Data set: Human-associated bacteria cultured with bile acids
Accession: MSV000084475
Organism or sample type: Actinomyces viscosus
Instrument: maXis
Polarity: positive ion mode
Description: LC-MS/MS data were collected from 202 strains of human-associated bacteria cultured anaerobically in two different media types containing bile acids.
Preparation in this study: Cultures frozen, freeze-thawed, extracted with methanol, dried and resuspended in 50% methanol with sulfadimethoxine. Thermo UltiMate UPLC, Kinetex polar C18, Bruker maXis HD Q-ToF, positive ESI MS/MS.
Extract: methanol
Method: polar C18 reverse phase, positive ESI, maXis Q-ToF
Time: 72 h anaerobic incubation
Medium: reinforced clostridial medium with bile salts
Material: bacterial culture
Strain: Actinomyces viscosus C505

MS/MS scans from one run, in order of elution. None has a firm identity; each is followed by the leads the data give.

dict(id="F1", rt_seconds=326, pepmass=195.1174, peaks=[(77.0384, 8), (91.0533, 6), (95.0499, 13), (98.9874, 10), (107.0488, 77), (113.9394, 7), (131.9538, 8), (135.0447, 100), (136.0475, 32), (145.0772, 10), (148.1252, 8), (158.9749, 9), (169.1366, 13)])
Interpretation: Small ions: 91.0533 C7H7+, 77.0384 C6H5+.

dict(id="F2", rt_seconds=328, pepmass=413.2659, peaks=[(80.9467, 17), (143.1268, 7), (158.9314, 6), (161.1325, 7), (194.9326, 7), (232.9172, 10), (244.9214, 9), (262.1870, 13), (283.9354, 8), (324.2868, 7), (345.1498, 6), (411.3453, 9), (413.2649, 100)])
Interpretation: Ion formula probably C24H38NaO4+. This scan alone may not settle the call.

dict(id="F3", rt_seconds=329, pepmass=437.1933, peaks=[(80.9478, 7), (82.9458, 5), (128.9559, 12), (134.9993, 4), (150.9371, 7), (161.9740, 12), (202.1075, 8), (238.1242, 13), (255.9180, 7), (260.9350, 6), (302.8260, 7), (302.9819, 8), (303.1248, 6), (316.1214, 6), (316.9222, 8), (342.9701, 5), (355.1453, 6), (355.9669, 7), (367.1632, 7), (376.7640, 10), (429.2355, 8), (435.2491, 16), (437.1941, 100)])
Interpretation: Ion formula probably C24H30NaO6+. This scan alone may not settle the call.
